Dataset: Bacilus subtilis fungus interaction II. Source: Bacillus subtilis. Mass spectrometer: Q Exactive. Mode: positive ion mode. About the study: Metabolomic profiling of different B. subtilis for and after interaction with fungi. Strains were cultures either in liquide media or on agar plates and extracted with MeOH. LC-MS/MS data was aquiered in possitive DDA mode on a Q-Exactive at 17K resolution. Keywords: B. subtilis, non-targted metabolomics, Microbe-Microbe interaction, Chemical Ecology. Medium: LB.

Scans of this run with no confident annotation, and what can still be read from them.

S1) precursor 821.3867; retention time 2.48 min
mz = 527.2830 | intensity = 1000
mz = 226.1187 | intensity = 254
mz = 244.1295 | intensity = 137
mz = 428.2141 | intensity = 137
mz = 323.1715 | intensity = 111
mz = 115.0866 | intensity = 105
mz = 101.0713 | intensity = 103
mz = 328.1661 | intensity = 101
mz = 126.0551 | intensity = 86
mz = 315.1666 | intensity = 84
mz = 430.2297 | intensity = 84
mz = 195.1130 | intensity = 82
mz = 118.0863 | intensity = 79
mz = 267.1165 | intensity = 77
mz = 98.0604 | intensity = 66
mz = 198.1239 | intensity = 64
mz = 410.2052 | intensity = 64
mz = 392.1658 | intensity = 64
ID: By mass alone: 126.0551 C6H8NO2+, 118.0863 C5H12NO2+, 115.0866 C5H11N2O+, 101.0713 C4H9N2O+, 98.0604 C5H8NO+.

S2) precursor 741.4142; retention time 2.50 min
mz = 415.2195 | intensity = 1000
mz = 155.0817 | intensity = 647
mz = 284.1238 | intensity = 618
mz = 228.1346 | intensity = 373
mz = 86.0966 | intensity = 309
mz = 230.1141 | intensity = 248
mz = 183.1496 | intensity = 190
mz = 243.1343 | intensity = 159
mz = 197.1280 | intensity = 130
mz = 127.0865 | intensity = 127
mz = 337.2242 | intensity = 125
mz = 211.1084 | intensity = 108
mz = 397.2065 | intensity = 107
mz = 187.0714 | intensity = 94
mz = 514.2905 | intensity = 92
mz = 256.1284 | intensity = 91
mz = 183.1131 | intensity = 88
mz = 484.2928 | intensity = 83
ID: By mass alone: 155.0817 C7H11N2O2+, 127.0865 C6H11N2O+, 86.0966 C5H12N+. Commonly read as 86.0966 (leucine or isoleucine immonium), though other structures fit.

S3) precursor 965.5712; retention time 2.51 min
mz = 86.0966 | intensity = 1000 | assignment = C5H12N+
mz = 183.1493 | intensity = 977 | assignment = C10H19N2O+
mz = 965.5632 | intensity = 671 | assignment = C45H77N10O13+ (precursor)
mz = 211.1443 | intensity = 655 | assignment = C11H19N2O2+
mz = 215.1394 | intensity = 531 | assignment = C10H19N2O3+
mz = 308.1971 | intensity = 508 | assignment = C16H26N3O3+
mz = 98.0600 | intensity = 320 | assignment = C5H8NO+
mz = 751.4352 | intensity = 313
mz = 126.0553 | intensity = 295 | assignment = C6H8NO2+
mz = 461.2741 | intensity = 275
mz = 527.2830 | intensity = 271
mz = 391.2339 | intensity = 268
mz = 294.1821 | intensity = 257 | assignment = C15H24N3O3+
mz = 230.1144 | intensity = 208
mz = 409.2436 | intensity = 146
mz = 733.4246 | intensity = 143
mz = 195.1135 | intensity = 135 | assignment = C10H15N2O2+
mz = 650.3896 | intensity = 90
ID: Best ion formula, uncertain: C45H77N10O13+.
